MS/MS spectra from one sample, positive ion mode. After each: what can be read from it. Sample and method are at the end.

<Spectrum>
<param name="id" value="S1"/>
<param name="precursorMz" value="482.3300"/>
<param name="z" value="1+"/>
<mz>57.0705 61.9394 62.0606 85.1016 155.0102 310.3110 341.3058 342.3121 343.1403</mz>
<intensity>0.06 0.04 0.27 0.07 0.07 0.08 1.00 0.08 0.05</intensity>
<ann>"C4H9+" "" "C2H8NO+" "C6H13+" "" "C20H40NO+" "C21H41O3+" "" ""</ann>
</Spectrum>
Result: Tentative composition C27H48NO4S+. This spectrum alone may not be enough to confirm it. It comes off at 6.7 min.
Ranked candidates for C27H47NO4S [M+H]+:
CC(CCC(=O)NCCS(C)=O)C1CCC2C3C(O)CC4CC(O)CCC4(C)C3CCC12C: 0.12
CC(CCC(=O)NCCS(C)=O)C1CCC2C3CCC4CC(O)CCC4(C)C3CC(O)C12C: 0.08
other: 0.80

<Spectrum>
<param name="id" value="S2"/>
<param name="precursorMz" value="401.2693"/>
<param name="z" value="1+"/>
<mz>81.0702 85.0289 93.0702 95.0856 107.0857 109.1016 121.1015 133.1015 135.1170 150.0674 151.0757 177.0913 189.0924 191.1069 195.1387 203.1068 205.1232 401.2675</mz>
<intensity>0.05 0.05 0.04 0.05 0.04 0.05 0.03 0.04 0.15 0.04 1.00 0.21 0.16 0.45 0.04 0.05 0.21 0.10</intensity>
<ann>"C6H9+" "C4H5O2+" "C7H9+" "C7H11+" "C8H11+" "C8H13+" "" "" "C10H15+" "" "C9H11O2+" "C11H13O2+" "" "C12H15O2+" "C12H19O2+" "C13H15O2+" "C13H17O2+" "C25H37O4+ (precursor)"</ann>
</Spectrum>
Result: Tentatively 11'-carboxy-gamma-tocotrienol, CC(=CCCC1(C)CCc2cc(O)c(C)c(C)c2O1)CCC=C(C)CCC(=O)O or a related isomer (C25H36O4, [M+H]+). Likely class: Prenol lipids. It comes off at 6.7 min.
Ranked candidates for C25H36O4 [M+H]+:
11'-carboxy-gamma-tocotrienol, CC(=CCCC1(C)CCc2cc(O)c(C)c(C)c2O1)CCC=C(C)CCC(=O)O: 0.49
other: 0.51

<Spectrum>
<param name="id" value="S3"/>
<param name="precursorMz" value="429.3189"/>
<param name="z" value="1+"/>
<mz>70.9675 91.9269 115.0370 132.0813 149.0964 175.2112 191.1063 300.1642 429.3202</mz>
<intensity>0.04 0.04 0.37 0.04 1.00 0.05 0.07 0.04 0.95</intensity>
<ann>"" "" "C3H8NaO3+" "" "C10H13O+" "" "" "" "C22H46NaO6+ (precursor)"</ann>
</Spectrum>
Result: C22H46NaO6+; most likely C22H46O6 as [M+Na]+. No structure assigned. It comes off at 6.7 min.

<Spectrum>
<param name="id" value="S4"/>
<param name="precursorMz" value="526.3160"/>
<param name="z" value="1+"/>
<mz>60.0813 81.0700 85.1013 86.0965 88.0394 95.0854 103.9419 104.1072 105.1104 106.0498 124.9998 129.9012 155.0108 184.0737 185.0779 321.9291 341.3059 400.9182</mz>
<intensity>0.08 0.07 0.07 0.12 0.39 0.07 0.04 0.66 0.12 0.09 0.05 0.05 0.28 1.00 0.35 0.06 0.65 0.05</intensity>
<ann>"C3H10N+" "C6H9+" "C6H13+" "C5H12N+" "C3H6NO2+" "C7H11+" "" "C5H14NO+" "" "C3H8NO3+" "C2H6O4P+" "" "C3H8O5P+" "C5H15NO4P+" "" "" "C21H41O3+" ""</ann>
</Spectrum>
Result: Tentatively the lipid LPS 18:0 (C24H48NO9P, [M+H]+). It comes off at 6.8 min.

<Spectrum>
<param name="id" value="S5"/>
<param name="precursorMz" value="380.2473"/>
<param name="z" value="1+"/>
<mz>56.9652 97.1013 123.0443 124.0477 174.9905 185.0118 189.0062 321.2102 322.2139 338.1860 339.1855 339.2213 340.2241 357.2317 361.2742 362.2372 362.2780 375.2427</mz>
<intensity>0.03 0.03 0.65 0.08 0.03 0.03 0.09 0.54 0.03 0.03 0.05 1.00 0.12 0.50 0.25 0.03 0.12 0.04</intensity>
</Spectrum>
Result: Small ions: 123.0443 C7H7O2+. Tentative formulas, best first: C18H38NO5S+, score 0.17. It comes off at 6.8 min.

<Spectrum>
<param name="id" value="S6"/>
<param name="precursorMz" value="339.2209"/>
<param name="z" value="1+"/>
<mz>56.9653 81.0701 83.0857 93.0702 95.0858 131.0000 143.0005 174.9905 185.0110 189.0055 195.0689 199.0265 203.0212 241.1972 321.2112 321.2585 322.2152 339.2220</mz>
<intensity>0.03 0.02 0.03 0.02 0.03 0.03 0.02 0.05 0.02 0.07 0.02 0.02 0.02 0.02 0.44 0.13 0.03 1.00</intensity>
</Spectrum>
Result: Mass differences fit H2O to 321.2112. Small ions: 95.0858 C7H11+, 83.0857 C6H11+, 81.0701 C6H9+. It comes off at 6.9 min.

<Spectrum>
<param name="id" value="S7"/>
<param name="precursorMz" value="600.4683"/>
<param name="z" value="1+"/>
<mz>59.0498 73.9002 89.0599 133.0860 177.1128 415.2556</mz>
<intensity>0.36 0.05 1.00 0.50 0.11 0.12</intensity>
<ann>"C3H7O+" "" "C4H9O2+" "C6H13O3+" "C8H17O4+" "C18H39O10+"</ann>
</Spectrum>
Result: Likely Polidocanol, CCCCCCCCCCCCOCCOCCOCCOCCOCCOCCOCCOCCOCCO or a close isomer (C30H62O10, [M+NH4]+). It comes off at 6.9 min.
Ranked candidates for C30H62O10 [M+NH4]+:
Polidocanol, CCCCCCCCCCCCOCCOCCOCCOCCOCCOCCOCCOCCOCCO: 0.85
other: 0.15

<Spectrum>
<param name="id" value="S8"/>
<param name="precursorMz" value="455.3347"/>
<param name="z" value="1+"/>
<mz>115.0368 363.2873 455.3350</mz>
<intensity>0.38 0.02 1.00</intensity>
<ann>"C3H8NaO3+" "C21H40NaO3+ (C3H8O3 lost)" "C24H48NaO6+ (precursor)"</ann>
</Spectrum>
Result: C24H48NaO6+; most likely C24H48O6 as [M+Na]+. No structure assigned. It comes off at 6.9 min.

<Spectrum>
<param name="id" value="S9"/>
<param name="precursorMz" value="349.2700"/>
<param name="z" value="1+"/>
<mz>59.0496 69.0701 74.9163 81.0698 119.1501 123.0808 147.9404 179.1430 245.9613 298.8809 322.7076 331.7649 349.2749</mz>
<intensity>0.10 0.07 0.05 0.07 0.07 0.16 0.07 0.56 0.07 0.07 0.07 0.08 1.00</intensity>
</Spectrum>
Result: Small ions: 123.0808 C8H11O+, 81.0698 C6H9+, 69.0701 C5H9+, 59.0496 C3H7O+. Tentative formulas, best first: C17H37N2O5+, score 0.18. It comes off at 6.9 min.

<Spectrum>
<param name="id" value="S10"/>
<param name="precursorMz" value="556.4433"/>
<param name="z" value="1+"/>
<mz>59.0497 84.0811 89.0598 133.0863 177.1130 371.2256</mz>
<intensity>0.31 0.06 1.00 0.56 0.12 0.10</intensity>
<ann>"C3H7O+" "" "C4H9O2+" "C6H13O3+" "C8H17O4+" ""</ann>
</Spectrum>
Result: Likely Octaethylene glycol monododecyl ether, CCCCCCCCCCCCOCCOCCOCCOCCOCCOCCOCCOCCO or a close isomer (C28H58O9, [M+NH4]+). Likely class: Organooxygen compounds. It comes off at 6.9 min.
Ranked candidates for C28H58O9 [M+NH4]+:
Octaethylene glycol monododecyl ether, CCCCCCCCCCCCOCCOCCOCCOCCOCCOCCOCCOCCO: 0.73
other: 0.27

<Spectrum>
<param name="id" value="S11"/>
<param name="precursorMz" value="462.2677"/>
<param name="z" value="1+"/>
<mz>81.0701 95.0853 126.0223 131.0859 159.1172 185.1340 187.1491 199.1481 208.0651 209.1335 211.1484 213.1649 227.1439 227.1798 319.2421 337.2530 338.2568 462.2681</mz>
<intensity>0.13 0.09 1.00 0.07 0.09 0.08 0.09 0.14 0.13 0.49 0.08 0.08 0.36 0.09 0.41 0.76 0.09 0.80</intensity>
<ann>"C6H9+" "C7H11+" "C2H8NO3S+" "C10H11+" "C12H15+" "" "C14H19+" "C15H19+" "C7H14NO4S+" "C16H17+" "C16H19+" "C16H21+" "C16H19O+" "C17H23+" "C24H31+" "C24H33O+" "" "C26H40NO4S+ (precursor)"</ann>
</Spectrum>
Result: Tentative composition C26H40NO4S+. It comes off at 7.0 min.

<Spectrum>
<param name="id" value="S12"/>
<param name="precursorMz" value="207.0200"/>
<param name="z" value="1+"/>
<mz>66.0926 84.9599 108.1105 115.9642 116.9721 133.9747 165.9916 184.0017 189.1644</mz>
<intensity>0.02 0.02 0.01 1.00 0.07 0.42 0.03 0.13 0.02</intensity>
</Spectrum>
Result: Reads as inorganic or metal-containing ion. A better scan would help confirm this. It comes off at 7.0 min.

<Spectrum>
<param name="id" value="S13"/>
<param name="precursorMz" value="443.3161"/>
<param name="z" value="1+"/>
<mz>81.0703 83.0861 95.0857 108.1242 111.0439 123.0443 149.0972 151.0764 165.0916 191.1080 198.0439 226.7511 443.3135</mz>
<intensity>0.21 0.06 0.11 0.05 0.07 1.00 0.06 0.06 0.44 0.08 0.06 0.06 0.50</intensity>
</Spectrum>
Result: Small ions: 151.0764 C9H11O2+, 123.0443 C7H7O2+, 95.0857 C7H11+, 83.0861 C6H11+, 81.0703 C6H9+. It comes off at 7.0 min.

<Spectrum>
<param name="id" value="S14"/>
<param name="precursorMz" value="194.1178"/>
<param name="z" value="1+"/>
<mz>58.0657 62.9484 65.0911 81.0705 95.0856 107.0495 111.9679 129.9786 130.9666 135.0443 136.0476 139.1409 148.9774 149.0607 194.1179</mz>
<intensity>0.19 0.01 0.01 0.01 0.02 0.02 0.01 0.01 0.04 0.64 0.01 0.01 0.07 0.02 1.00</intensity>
<ann>"C3H8N+" "" "" "" "" "" "" "" "" "C8H7O2+ (C3H9N lost)" "" "" "" "" "C11H16NO2+ (precursor)"</ann>
</Spectrum>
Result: [M]+ of C11H16NO2; best candidate, uncertain: (4-carboxyphenyl)methyl-trimethylazanium, C[N+](C)(C)Cc1ccc(C(=O)O)cc1. It comes off at 7.1 min.
Ranked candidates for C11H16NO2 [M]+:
(4-carboxyphenyl)methyl-trimethylazanium, C[N+](C)(C)Cc1ccc(C(=O)O)cc1: 0.57
(3-carboxyphenyl)methyl-trimethylazanium, C[N+](C)(C)Cc1cccc(C(=O)O)c1: 0.06
other: 0.37

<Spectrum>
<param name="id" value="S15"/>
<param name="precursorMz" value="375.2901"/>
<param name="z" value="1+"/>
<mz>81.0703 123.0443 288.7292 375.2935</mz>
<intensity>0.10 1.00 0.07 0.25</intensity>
<ann>"C6H9+" "C7H7O2+" "" "C24H39O3+ (precursor)"</ann>
</Spectrum>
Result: Tentative composition C24H39O3+. It comes off at 7.1 min.
Ranked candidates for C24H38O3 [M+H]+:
1-(3,4-dihydroxyphenyl)octadec-13-en-5-one, CCCCC=CCCCCCCCC(=O)CCCCc1ccc(O)c(O)c1: 0.36
other: 0.64

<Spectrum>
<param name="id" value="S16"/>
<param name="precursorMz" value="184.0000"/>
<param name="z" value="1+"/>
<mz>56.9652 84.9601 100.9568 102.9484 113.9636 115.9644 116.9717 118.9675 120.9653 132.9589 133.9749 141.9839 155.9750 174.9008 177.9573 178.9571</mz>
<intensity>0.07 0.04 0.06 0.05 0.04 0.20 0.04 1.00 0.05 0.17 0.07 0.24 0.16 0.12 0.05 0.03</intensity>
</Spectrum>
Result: Reads as inorganic or metal-containing ion. It comes off at 7.2 min.

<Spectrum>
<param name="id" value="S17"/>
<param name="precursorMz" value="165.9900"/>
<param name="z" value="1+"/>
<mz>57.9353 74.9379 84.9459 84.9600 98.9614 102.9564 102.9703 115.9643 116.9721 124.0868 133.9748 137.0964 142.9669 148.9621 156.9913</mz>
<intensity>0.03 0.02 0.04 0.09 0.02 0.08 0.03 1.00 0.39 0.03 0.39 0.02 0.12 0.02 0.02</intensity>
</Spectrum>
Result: Reads as inorganic or metal-containing ion. It comes off at 7.2 min.

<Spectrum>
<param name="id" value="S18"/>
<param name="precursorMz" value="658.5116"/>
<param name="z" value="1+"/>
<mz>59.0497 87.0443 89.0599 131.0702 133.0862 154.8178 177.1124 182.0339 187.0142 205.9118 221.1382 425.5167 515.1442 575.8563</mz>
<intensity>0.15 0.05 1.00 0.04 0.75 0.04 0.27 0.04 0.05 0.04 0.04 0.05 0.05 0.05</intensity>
<ann>"C3H7O+" "C4H7O2+" "C4H9O2+" "" "C6H13O3+" "" "C8H17O4+" "" "" "" "C10H21O5+" "" "" ""</ann>
</Spectrum>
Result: C33H72NO11+; most likely C33H68O11 as [M+NH4]+. No structure assigned. It comes off at 7.2 min.
Ranked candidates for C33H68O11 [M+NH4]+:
C13-Alcohol-10-ethoxylate, CCCCCCCCCCCCCOCCOCCOCCOCCOCCOCCOCCOCCOCCOCCO: 0.23
CCCCCCCCCCCC(C)OCCOCCOCCOCCOCCOCCOCCOCCOCCOCCO: 0.20
CC(C)CCCCCCCCCCOCCOCCOCCOCCOCCOCCOCCOCCOCCOCCO: 0.05
other: 0.52

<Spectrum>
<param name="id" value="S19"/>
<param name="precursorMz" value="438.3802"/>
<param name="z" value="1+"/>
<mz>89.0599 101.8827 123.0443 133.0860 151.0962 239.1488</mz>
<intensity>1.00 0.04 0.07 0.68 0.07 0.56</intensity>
<ann>"" "" "C7H7O2+" "" "C6H15O4+" "C10H23O6+"</ann>
</Spectrum>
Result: C23H52NO6+; most likely C23H48O6 as [M+NH4]+. No structure assigned. Likely class: Organooxygen compounds. It comes off at 7.3 min.
Ranked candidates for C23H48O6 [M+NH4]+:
2-[2-[2-[2-(2-tridecoxyethoxy)ethoxy]ethoxy]ethoxy]ethanol, CCCCCCCCCCCCCOCCOCCOCCOCCOCCO: 0.13
CCCCCCCCCCCC(C)OCCOCCOCCOCCOCCO (in silico): 0.08
CCCCCCCC(CCCCC)OCCOCCOCCOCCOCCO: 0.03
other: 0.76

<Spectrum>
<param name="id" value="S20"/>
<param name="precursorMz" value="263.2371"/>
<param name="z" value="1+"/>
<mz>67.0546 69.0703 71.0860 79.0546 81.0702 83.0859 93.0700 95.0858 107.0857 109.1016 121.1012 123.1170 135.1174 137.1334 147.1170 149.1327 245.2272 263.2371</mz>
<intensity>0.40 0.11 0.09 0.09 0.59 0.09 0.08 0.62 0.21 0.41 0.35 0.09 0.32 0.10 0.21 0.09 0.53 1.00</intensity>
<ann>"C5H7+" "C5H9+" "C5H11+" "C6H7+" "C6H9+" "C6H11+" "C7H9+" "C7H11+" "C8H11+" "C8H13+" "C9H13+" "C9H15+" "C10H15+" "C10H17+" "C11H15+" "C11H17+" "C18H29+ (H2O lost)" "C18H31O+ (precursor)"</ann>
</Spectrum>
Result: The ion is C18H31O+. Likely class: Fatty Acyls. It comes off at 7.3 min.

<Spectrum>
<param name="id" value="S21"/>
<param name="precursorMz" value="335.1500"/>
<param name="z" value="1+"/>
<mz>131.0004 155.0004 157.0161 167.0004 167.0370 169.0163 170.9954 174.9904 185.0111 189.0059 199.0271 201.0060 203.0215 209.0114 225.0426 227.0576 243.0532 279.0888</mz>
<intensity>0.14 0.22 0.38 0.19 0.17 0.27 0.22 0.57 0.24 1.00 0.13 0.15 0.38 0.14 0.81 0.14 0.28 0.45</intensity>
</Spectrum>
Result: Likely nickel adduct ion: NiC16H27N3O+. It comes off at 7.3 min.

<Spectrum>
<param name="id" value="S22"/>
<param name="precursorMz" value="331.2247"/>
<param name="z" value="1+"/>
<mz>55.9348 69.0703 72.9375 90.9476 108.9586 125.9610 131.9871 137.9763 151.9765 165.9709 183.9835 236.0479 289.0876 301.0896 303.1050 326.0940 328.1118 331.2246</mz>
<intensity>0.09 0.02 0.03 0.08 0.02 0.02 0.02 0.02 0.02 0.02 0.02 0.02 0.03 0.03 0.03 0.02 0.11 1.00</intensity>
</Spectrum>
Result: Small ions: 69.0703 C5H9+. It comes off at 7.4 min.

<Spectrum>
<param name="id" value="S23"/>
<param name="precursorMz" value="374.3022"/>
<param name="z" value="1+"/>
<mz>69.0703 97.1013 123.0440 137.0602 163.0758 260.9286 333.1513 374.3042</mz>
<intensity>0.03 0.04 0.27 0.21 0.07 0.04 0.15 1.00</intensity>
<ann>"C5H9+" "C7H13+" "C7H7O2+" "C8H9O2+" "" "" "" "C22H41NNaO2+ (precursor)"</ann>
</Spectrum>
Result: Tentative composition C22H41NNaO2+. This ion alone may not settle the call. It comes off at 7.4 min.

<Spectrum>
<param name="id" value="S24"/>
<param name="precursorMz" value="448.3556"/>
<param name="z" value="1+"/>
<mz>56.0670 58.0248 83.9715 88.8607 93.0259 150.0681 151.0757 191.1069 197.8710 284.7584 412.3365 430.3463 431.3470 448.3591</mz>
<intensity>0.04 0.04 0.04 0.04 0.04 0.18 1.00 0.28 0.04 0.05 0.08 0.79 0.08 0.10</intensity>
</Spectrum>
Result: Mass differences fit H2O to 430.3463. Tentative formulas, best first: C24H51NO4P+, score 0.39. It comes off at 7.4 min.

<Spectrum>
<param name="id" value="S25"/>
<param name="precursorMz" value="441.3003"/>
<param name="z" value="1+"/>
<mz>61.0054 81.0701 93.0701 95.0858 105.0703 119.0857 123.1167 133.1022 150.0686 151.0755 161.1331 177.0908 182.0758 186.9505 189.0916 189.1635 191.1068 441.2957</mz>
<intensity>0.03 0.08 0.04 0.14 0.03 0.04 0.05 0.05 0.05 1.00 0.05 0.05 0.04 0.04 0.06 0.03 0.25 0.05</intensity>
<ann>"" "C6H9+" "C7H9+" "C7H11+" "" "" "C9H15+" "C10H13+" "" "C9H11O2+" "C12H17+" "C11H13O2+" "" "" "C12H13O2+" "" "C12H15O2+" "C28H41O4+ (precursor)"</ann>
</Spectrum>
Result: Tentatively 13'-carboxy-gamma-tocotrienol, CC(=CCCC(C)=CCCC1(C)CCc2cc(O)c(C)c(C)c2O1)CCC=C(C)C(=O)O or a related isomer (C28H40O4, [M+H]+). Likely class: Prenol lipids. It comes off at 7.4 min.
Ranked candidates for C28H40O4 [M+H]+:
13'-carboxy-gamma-tocotrienol, CC(=CCCC(C)=CCCC1(C)CCc2cc(O)c(C)c(C)c2O1)CCC=C(C)C(=O)O: 0.41
CC(=CCCC(C)=CCCC1(C)CCc2c(C)c(O)cc(C)c2O1)CCC=C(C)C(=O)O: 0.05
other: 0.54

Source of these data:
Species: Mus musculus
Mass spectrometer: Q Exactive
Extract: methanol-water (1:1)
Method: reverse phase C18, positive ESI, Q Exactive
Title: ABX 3D Mouse Plates 1-16
